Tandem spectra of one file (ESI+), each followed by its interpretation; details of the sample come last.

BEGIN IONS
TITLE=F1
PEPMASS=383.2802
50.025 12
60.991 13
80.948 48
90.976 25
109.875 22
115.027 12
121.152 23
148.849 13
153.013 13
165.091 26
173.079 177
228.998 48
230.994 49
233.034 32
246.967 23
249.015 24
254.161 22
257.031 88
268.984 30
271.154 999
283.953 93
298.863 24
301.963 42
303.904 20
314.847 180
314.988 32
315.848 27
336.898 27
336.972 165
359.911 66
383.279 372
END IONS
C22H39O5+; most likely C22H38O5 as [M+H]+. No structure assigned. (p = 0.75). Energy setting: 10.
Peak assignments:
  271.154 = C14H23O5+ (C8H16 lost)
  383.279 = C22H39O5+ precursor
Chance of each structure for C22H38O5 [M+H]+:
  0.37 Triton X-45(n=4), CC(C)(C)CC(C)(C)c1ccc(OCCOCCOCCOCCO)cc1
  0.63 other

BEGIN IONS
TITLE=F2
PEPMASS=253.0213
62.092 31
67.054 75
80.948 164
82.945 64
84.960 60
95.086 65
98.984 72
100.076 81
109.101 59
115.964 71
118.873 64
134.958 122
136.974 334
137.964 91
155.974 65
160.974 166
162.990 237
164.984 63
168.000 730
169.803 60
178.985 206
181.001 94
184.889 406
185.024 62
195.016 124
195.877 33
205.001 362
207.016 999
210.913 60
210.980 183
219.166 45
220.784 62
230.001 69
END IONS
Precursor loses CH2O2 to 207.016. Small ions: 100.076 C5H10NO+. Formula: undetermined. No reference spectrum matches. Energy setting: 30.

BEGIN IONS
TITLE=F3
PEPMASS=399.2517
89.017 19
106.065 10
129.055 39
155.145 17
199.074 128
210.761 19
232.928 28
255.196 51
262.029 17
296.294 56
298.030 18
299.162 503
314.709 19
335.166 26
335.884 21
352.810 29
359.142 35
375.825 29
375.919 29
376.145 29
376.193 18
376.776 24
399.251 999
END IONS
Small ions: 129.055 C6H9O3+. Ranked ion formulas (unconfirmed): C18H40O7P+, score 0.22. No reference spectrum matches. Energy setting: 10.

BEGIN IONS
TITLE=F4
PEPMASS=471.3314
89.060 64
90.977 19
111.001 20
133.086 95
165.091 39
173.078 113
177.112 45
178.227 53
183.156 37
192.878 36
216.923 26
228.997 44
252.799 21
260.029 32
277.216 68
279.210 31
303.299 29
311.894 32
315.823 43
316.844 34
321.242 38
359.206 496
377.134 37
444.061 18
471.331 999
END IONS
Small ions: 165.091 C10H13O2+, 133.086 C6H13O3+, 89.060 C4H9O2+. Ranked ion formulas (unconfirmed): C26H47O7+, score 0.23. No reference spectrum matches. Energy setting: 10.

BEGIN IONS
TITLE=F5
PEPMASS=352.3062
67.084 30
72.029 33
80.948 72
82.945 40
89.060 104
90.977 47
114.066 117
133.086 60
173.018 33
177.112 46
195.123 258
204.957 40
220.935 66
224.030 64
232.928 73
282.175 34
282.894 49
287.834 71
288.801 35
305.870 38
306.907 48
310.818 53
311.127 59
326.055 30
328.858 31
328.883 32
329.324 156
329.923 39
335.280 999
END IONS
Tentatively 2-[2-[2-(2-decoxyethoxy)ethoxy]ethoxy]ethanol, CCCCCCCCCCOCCOCCOCCOCCO or a related isomer (C18H38O5, [M+NH4]+). Likely class: Organooxygen compounds. This scan alone may not settle the call. (p = 0.56). Energy setting: 15.
Peak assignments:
  195.123 = C8H19O5+ (C10H23N lost)
  335.280 = C18H39O5+ (NH3 lost)
Chance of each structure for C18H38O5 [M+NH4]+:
  0.56 2-[2-[2-(2-decoxyethoxy)ethoxy]ethoxy]ethanol, CCCCCCCCCCOCCOCCOCCOCCO
  0.06 2-[2-[2-[2-(8-methylnonoxy)ethoxy]ethoxy]ethoxy]ethanol, CC(C)CCCCCCCOCCOCCOCCOCCO
  0.38 other

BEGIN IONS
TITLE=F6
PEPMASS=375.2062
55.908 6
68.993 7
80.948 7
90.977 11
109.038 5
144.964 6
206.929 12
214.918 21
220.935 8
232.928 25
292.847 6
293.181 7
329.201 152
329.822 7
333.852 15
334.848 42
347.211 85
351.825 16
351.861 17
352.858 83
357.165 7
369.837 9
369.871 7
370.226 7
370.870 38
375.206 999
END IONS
Precursor loses CO to 347.211, CH2O2 to 329.201. Formula: undetermined. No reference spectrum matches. Energy setting: 15.

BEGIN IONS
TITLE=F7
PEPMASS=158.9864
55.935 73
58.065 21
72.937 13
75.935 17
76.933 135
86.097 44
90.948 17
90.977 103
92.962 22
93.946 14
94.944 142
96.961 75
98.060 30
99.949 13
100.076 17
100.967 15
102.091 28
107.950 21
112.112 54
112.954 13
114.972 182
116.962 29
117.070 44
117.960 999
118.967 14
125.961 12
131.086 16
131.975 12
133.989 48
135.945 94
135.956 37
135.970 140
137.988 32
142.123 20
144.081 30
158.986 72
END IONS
Likely inorganic or metal-containing ion. (p = 0.80). Energy setting: 20.

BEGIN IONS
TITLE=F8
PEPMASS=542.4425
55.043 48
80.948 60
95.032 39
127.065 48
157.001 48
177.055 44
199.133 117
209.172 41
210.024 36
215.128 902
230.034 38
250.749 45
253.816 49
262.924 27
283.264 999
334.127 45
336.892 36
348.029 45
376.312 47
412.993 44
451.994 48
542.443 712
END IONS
Ranked ion formulas (unconfirmed): C31H60NO6+, score 0.69. Under C31H60NO6+: main product ions: 283.264 C18H35O2+, 215.128 C11H19O4+, 199.133 C11H19O3+, 177.055 C10H9O3+. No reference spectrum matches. Energy setting: 25.

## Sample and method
Organism listed for the study: Homo sapiens
Study: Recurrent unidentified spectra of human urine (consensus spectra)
